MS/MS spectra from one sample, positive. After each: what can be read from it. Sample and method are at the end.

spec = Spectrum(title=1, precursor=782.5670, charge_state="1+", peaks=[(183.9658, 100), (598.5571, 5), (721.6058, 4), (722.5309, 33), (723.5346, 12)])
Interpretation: Ion formula probably C44H81NO8P+. A better scan would help confirm this. Elutes at 53.4 min.

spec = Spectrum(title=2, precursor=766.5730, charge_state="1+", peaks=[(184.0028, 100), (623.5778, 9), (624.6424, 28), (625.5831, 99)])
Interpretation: Ion formula probably C44H81NO7P+. Class: Glycerophospholipids. Elutes at 52.9 min.

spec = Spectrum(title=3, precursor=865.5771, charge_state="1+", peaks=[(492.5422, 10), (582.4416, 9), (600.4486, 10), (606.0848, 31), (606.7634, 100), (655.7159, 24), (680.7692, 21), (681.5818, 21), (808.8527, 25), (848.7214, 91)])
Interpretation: Ion formula probably C45H86O13P+. Another ion of the same compound would help confirm this. Some main peaks are unassigned, so the spectrum may be mixed. Elutes at 52.5 min.

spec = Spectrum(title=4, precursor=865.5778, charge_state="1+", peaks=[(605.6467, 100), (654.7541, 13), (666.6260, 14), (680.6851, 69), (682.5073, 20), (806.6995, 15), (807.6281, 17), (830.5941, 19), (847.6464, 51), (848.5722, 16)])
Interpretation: Ion formula probably C45H86O13P+. Another ion of the same compound would help confirm this. Some main peaks are unassigned, so the spectrum may be mixed. Elutes at 53.0 min.

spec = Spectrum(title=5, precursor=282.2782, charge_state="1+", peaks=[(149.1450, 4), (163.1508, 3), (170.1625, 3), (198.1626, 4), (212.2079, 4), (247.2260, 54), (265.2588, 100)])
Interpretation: Ion formula probably C18H36NO+. Some main peaks are unassigned, so the spectrum may be mixed. Elutes at 53.9 min.

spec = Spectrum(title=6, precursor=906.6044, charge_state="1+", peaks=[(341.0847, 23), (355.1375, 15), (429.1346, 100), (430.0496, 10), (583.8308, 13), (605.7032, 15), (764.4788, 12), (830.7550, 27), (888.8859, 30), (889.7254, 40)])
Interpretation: Ion formula probably C47H89NO13P+. A better scan would help confirm this. Elutes at 52.4 min.

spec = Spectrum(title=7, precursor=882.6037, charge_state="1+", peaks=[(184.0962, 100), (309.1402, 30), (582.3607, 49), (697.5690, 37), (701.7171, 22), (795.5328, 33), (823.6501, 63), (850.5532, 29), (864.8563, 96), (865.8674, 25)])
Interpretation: Ion formula probably C45H89NO13P+. Another ion of the same compound would help confirm this. Elutes at 52.4 min.

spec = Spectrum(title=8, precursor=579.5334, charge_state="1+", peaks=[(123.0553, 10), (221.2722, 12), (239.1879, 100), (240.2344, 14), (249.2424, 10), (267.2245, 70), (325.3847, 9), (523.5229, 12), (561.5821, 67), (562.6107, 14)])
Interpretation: Composition C37H71O4+; not identified further. A better scan would help confirm this. Elutes at 52.2 min.

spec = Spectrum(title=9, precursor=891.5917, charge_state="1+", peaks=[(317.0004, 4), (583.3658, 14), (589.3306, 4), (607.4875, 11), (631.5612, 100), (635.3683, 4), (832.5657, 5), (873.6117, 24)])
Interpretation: Ion formula probably C47H88O13P+. Elutes at 53.3 min.

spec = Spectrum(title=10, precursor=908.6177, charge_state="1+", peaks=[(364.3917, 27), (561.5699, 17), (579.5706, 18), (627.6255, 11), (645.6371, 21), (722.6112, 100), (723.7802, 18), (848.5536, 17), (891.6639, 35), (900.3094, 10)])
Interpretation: Ion formula probably C47H91NO13P+. Another ion of the same compound would help confirm this. Elutes at 53.2 min.
Annotated peaks: 364.3917 = C25H50N+ | 579.5706 = C38H75O3+ | 627.6255 = C40H83O4+ | 722.6112 = C40H84NO9+

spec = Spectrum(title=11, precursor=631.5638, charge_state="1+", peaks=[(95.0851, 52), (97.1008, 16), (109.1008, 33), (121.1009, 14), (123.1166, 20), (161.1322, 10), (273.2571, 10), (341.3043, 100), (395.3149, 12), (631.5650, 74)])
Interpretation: Ion C41H75O4+, likely [M+H-H2O]+ of C41H76O5; structure open. Class: Glycerolipids. Elutes at 54.2 min.
Annotated peaks: 95.0851 = C7H11+ | 97.1008 = C7H13+ | 109.1008 = C8H13+ | 121.1009 = C9H13+ | 123.1166 = C9H15+ | 161.1322 = C12H17+ | 273.2571 = C20H33+ | 341.3043 = C21H41O3+ | 395.3149 = C24H43O4+ | 631.5650 = C41H75O4+ (precursor)

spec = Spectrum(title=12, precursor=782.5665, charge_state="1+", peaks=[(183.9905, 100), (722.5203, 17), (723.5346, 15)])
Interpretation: Ion formula probably C44H81NO8P+. Elutes at 52.4 min.

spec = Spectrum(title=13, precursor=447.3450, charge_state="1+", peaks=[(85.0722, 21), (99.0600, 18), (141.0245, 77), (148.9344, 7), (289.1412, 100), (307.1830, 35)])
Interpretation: Ion formula probably C28H47O4+. A better scan would help confirm this. Some main peaks are unassigned, so the spectrum may be mixed. Elutes at 52.6 min.

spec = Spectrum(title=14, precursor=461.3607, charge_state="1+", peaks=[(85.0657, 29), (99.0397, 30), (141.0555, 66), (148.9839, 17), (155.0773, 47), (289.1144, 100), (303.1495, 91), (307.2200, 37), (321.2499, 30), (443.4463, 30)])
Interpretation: Composition C29H49O4+; not identified further. A better scan would help confirm this. Some main peaks are unassigned, so the spectrum may be mixed. Elutes at 51.7 min.

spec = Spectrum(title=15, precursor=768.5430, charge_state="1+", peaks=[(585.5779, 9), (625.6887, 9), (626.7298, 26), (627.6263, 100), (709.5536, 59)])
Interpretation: Composition C43H77NO8P+; not identified further. What was isolated is the M+2 isotope of that ion. Elutes at 54.1 min.

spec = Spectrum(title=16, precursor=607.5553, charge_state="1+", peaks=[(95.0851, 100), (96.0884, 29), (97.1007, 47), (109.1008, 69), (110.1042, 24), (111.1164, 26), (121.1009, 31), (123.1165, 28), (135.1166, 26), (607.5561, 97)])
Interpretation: Ion formula probably C39H73O4+. What was isolated is the M+2 isotope of that ion. Elutes at 52.5 min.

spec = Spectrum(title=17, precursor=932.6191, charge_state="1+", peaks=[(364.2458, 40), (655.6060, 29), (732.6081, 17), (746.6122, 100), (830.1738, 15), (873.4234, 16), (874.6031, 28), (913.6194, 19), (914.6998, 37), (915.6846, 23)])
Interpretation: Ion formula probably C49H91NO13P+. Elutes at 52.4 min.

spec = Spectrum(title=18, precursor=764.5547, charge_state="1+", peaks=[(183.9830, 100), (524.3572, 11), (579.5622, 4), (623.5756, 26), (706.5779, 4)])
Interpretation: Ion formula probably C44H79NO7P+. A better scan would help confirm this. Some main peaks are unassigned, so the spectrum may be mixed. Elutes at 52.3 min.

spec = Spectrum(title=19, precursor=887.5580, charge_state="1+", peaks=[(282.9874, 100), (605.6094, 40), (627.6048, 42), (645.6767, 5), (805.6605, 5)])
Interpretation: Ion formula probably C45H85NaO13P+. A better scan would help confirm this. Elutes at 52.8 min.

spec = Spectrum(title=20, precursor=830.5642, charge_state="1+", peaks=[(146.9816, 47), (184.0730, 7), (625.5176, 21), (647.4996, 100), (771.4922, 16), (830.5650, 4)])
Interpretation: Ion C46H82NNaO8P+, likely [M+Na]+ of C46H82NO8P; structure open. Class: Glycerophospholipids. Elutes at 53.4 min.
Annotated peaks: 146.9816 = C2H5NaO4P+ | 771.4922 = C43H73NaO8P+ | 830.5650 = C46H82NNaO8P+ (precursor)

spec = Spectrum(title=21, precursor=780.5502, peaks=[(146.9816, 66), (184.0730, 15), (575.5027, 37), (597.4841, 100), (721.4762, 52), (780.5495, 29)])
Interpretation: Ion C42H80NNaO8P+, likely [M+Na]+ of C42H80NO8P; structure open. Class: Glycerophospholipids. Elutes at 53.0 min.
Annotated peaks: 146.9816 = C2H5NaO4P+ | 575.5027 = C37H67O4+ | 721.4762 = C39H71NaO8P+ | 780.5495 = C42H80NNaO8P+ (precursor)

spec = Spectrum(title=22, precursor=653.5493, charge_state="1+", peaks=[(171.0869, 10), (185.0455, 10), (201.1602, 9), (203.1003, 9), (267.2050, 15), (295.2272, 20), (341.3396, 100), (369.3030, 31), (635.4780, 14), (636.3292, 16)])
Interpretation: Composition C43H73O4+; not identified further. Class: Glycerolipids. A better scan would help confirm this. Elutes at 51.5 min.
Annotated peaks: 295.2272 = C18H31O3+ | 341.3396 = C22H45O2+

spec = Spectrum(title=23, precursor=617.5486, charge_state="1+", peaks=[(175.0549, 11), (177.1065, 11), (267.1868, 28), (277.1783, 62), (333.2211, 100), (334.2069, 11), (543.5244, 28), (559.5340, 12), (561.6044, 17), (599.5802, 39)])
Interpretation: Ion formula probably C40H73O4+. Elutes at 51.8 min.

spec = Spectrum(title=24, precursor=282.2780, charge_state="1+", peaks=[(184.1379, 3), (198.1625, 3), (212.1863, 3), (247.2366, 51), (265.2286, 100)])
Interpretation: Ion formula probably C18H36NO+. Some main peaks are unassigned, so the spectrum may be mixed. Elutes at 51.9 min.

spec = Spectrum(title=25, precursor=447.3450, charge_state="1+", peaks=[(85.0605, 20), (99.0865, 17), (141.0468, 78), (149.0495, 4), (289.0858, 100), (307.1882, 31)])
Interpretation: Ion formula probably C28H47O4+. A better scan would help confirm this. Some main peaks are unassigned, so the spectrum may be mixed. Elutes at 53.7 min.

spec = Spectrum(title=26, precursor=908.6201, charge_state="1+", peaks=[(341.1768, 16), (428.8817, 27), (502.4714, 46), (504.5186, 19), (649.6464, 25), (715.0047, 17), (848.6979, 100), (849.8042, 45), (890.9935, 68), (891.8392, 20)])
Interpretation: Ion formula probably C47H91NO13P+. Some main peaks are unassigned, so the spectrum may be mixed. Elutes at 54.2 min.

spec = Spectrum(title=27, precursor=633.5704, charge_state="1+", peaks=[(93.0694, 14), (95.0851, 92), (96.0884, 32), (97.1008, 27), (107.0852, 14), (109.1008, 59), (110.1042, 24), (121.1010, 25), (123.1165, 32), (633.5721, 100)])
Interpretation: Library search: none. No confident formula. By mass alone: 123.1165 C9H15+, 121.1010 C9H13+, 109.1008 C8H13+, 107.0852 C8H11+, 97.1008 C7H13+, 95.0851 C7H11+, 93.0694 C7H9+. Elutes at 53.4 min.

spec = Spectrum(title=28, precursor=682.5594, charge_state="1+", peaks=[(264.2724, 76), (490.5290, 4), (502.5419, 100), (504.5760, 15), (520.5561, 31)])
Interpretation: Reads as inorganic or metal-containing ion. Elutes at 52.3 min.

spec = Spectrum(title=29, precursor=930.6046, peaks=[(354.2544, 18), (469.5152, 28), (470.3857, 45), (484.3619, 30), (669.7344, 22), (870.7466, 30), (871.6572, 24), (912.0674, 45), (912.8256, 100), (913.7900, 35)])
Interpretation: Ion formula probably C49H89NO13P+. Some main peaks are unassigned, so the spectrum may be mixed. Elutes at 51.7 min.

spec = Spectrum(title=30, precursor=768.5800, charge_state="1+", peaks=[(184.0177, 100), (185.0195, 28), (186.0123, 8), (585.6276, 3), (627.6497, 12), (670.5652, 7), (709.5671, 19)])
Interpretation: Ion formula probably C44H81NO7P+. What was isolated is the M+2 isotope of that ion. Elutes at 53.1 min.

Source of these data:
Sample origin: Homo sapiens
Mass spectrometer: LTQ Orbitrap Velos
Sample: time: 12 hours; method: lipidomics, positive mode; treatment: MERS-CoV delta16 mutant infection; material: Calu-3 2B4 cells
Study: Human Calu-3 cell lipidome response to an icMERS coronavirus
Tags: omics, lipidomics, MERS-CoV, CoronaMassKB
